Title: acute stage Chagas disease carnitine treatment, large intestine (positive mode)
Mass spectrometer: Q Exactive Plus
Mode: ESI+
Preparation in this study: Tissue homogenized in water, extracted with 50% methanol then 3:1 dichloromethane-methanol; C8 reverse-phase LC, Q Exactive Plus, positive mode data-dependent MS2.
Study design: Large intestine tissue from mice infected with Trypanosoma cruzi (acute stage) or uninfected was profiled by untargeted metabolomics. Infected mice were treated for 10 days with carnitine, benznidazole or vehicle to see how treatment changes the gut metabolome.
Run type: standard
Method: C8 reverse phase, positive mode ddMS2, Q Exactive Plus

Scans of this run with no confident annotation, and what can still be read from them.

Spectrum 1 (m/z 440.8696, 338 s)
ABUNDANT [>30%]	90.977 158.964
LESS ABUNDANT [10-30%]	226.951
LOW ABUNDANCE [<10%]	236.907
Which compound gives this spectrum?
Reads as inorganic or metal-containing ion. (p = 0.80)

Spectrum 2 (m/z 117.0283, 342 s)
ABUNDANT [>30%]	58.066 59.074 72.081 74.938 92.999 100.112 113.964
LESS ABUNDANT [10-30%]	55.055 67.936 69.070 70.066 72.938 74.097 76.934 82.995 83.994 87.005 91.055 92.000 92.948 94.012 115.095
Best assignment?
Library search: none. No confident formula.

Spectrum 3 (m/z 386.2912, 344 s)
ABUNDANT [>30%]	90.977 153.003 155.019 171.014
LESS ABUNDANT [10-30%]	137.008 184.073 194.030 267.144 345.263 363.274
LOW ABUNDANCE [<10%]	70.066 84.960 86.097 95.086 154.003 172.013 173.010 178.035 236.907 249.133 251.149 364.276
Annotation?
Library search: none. No confident formula. By mass alone: 86.097 C5H12N+, 70.066 C4H8N+.

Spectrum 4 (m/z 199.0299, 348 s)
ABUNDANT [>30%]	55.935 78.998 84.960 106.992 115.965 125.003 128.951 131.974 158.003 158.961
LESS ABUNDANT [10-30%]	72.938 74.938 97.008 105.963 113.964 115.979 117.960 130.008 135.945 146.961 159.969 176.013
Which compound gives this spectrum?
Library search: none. No confident formula.

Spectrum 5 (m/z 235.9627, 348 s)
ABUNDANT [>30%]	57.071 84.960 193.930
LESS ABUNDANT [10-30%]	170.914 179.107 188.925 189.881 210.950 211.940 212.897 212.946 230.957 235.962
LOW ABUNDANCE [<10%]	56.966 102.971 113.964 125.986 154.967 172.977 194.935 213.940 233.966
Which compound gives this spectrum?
Reads as inorganic or metal-containing ion. (p = 0.65)

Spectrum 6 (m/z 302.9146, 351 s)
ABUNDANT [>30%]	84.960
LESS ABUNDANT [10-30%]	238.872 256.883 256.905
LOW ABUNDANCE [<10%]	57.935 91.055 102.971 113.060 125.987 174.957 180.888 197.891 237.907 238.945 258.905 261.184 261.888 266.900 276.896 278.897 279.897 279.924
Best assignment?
Tentative composition C9H7Cl4O3+. (p = 0.67)

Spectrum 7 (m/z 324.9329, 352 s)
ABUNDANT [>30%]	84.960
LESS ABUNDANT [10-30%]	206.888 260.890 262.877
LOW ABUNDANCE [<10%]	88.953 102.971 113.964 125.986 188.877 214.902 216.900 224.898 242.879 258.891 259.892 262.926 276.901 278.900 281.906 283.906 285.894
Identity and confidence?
Reads as inorganic or metal-containing ion. (p = 0.65)

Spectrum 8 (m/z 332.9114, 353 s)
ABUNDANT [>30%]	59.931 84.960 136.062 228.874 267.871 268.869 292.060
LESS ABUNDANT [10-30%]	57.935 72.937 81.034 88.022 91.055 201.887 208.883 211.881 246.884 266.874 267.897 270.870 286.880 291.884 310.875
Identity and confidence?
Reads as inorganic or metal-containing ion. (p = 0.65)

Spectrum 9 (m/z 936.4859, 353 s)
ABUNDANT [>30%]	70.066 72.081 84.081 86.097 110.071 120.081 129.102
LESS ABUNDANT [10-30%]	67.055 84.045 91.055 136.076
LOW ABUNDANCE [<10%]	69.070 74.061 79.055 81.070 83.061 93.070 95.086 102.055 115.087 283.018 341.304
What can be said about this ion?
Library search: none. No confident formula. By mass alone: 136.076 C8H10NO+, 120.081 C8H10N+, 110.071 C5H8N3+, 86.097 C5H12N+, 84.081 C5H10N+, 84.045 C4H6NO+, 72.081 C4H10N+, 70.066 C4H8N+. Often a marker: 136.076 (tyrosine immonium), 120.081 (phenylalanine immonium), 110.071 (histidine immonium); isomers are possible.

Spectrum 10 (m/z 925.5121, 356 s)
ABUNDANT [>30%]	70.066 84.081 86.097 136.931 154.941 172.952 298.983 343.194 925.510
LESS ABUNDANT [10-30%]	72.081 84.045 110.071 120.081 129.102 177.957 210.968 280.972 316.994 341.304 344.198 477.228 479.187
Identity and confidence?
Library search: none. No confident formula. By mass alone: 120.081 C8H10N+, 110.071 C5H8N3+, 86.097 C5H12N+, 84.081 C5H10N+, 84.045 C4H6NO+, 72.081 C4H10N+, 70.066 C4H8N+. Often a marker: 120.081 (phenylalanine immonium), 110.071 (histidine immonium), 86.097 (leucine or isoleucine immonium); isomers are possible.

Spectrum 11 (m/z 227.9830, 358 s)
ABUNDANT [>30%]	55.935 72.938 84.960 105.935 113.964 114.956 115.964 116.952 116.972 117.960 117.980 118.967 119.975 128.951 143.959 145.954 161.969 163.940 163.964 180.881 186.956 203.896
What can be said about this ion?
Reads as inorganic or metal-containing ion. (p = 0.65)

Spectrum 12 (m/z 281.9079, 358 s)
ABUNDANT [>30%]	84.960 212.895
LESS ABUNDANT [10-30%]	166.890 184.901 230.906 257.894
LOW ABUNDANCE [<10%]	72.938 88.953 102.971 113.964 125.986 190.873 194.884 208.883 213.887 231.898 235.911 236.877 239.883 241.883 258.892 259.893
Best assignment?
Reads as inorganic or metal-containing ion. (p = 0.80)

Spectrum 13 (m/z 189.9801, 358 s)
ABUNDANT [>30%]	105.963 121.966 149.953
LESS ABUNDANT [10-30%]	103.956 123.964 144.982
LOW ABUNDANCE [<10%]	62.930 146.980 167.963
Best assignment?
Reads as inorganic or metal-containing ion. (p = 0.80)

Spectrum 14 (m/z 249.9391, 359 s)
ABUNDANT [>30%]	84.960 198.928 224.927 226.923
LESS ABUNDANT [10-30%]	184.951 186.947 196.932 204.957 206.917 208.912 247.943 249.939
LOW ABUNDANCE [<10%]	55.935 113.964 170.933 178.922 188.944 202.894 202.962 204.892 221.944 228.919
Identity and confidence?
Reads as inorganic or metal-containing ion. (p = 0.80)

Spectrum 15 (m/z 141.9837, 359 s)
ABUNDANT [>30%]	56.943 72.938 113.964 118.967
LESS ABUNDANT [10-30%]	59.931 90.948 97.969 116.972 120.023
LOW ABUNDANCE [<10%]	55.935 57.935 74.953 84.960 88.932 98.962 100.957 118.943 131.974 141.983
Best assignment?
Reads as inorganic or metal-containing ion. (p = 0.80)
